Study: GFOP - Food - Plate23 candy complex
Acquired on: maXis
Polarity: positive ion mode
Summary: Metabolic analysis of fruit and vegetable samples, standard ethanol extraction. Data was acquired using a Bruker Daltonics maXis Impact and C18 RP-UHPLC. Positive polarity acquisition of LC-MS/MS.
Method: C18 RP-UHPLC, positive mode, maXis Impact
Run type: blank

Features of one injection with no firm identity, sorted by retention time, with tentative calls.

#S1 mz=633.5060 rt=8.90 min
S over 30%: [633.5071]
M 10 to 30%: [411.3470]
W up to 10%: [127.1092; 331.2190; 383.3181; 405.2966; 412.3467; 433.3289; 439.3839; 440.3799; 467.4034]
Best ion formula, uncertain: C37H70NaO6+.
Assigned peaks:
- 633.5071 C37H70NaO6+ precursor
- 467.4034 C27H56NaO4+
- 433.3289 C25H46NaO4+
- 411.3470 C25H47O4+
- 405.2966 C23H42NaO4+

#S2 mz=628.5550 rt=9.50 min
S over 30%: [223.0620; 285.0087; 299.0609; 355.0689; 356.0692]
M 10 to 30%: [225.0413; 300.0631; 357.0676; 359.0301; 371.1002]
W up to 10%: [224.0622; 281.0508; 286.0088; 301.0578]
Reads as siloxane background ion. Estimated probability 0.95.

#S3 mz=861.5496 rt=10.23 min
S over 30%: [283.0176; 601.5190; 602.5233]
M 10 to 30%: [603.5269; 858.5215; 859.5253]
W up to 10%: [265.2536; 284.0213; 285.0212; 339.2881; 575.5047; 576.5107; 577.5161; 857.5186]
Likely formula C45H81O13P ([M+H]+, ion C45H82O13P+). Estimated probability 0.83.
Assigned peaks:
- 601.5190 C39H69O4+
- 577.5161 C37H69O4+
- 575.5047 C37H67O4+
- 339.2881 C21H39O3+

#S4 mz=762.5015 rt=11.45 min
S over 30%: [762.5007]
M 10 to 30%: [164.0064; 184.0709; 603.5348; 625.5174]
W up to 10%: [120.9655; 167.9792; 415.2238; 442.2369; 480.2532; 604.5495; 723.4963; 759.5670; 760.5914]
Best ion formula, uncertain: C41H74NNaO8P+. This scan alone may not settle the call. Estimated probability 0.89.
Assigned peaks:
- 762.5007 C41H74NNaO8P+ precursor
- 723.4963 C41H72O8P+
- 603.5348 C39H71O4+

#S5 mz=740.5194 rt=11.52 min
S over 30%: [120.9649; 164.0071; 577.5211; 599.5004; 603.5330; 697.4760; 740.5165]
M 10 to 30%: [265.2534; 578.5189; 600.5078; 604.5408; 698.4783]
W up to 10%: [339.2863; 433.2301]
Best ion formula, uncertain: C41H75NO8P+. This ion alone may not settle the call. Estimated probability 0.66.
Assigned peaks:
- 740.5165 C41H75NO8P+ precursor
- 697.4760 C39H70O8P+
- 603.5330 C39H71O4+
- 600.5078 C35H71NO4P+
- 599.5004 C39H67O4+
- 577.5211 C40H67NO+•
- 339.2863 C21H39O3+

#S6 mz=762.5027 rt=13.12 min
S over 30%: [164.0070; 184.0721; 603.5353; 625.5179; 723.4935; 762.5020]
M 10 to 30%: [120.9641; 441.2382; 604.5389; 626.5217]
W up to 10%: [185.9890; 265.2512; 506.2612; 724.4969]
Ion formula C41H74NNaO8P+; adduct and structure open. This scan alone may not settle the call. Estimated probability 0.92.
Assigned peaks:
- 762.5020 C41H74NNaO8P+ precursor
- 603.5353 C39H71O4+
- 506.2612 C25H42NNaO6P+
- 265.2512 C18H33O+
- 164.0070 C2H8NNaO4P+
